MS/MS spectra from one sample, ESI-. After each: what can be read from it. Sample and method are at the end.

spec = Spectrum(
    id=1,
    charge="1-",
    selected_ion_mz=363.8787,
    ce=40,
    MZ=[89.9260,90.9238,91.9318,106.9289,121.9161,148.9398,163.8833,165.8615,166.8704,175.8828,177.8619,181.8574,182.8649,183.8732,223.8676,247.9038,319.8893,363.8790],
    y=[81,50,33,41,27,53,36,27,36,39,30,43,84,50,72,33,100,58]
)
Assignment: Reads as inorganic or metal-containing ion. Retention 1.1 min.

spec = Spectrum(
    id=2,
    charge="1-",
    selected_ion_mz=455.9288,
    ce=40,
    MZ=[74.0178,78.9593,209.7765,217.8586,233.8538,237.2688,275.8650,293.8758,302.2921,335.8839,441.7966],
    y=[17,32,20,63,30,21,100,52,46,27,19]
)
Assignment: Mass differences fit C6H10O5 to 293.8758, C6H12O6 to 275.8650. No formula scored well. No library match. Retention 1.1 min.

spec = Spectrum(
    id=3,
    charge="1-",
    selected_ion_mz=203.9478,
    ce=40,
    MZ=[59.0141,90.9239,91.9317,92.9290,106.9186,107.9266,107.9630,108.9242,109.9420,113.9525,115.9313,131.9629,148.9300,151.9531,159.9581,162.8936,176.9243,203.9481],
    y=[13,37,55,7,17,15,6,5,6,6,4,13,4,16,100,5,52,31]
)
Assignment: Reads as inorganic or metal-containing ion. Retention 1.1 min.

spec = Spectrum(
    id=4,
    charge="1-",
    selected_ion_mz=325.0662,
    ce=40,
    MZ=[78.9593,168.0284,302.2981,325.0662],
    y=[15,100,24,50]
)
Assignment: [M+Na-2H]- of C11H16N2O8; probably spaglumic acid, CC(=O)NC(CC(=O)O)C(=O)NC(CCC(=O)O)C(=O)O or a near isomer. Likely class: Carboxylic acids and derivatives. Another ion of the same compound would help confirm this. Retention 1.1 min.
Peak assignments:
  325.0662 precursor
  168.0284 C5H7NNaO4-

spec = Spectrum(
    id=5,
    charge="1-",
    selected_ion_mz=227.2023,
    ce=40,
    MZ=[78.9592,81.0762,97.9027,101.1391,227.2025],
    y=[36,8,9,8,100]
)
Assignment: Ion formula C14H27O2-; adduct and structure open. Retention 1.1 min.

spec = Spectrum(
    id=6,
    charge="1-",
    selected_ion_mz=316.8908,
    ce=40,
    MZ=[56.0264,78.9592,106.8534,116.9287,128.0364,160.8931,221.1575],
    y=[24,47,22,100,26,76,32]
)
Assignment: Reads as inorganic or metal-containing ion. The spectrum may be mixed. Retention 1.1 min.

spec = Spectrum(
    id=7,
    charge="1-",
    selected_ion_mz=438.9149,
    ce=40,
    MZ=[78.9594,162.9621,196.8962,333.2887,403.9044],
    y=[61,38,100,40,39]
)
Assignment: Reads as inorganic or metal-containing ion. The spectrum may be mixed. Retention 1.1 min.

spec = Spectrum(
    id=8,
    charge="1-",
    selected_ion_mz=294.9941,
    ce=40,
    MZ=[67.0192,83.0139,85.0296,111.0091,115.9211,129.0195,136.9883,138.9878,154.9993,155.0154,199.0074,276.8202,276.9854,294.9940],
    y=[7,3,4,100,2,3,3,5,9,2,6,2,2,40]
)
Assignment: No formula scored well. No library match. Retention 1.1 min.

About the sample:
Species: Mus musculus
Instrument: Thermo Q Exactive HF hybrid Orbitrap
Material: anterior cingulate cortex
Strain: C57 (wild-type control for Shank3b)
Genotype: wild type
Sample: sample source: Anterior Cingulate Cortex; chromatography: Reversed phase; Thermo Hypersil GOLD aQ (100 x 2.1mm,1.9um); treatment: WT
Project: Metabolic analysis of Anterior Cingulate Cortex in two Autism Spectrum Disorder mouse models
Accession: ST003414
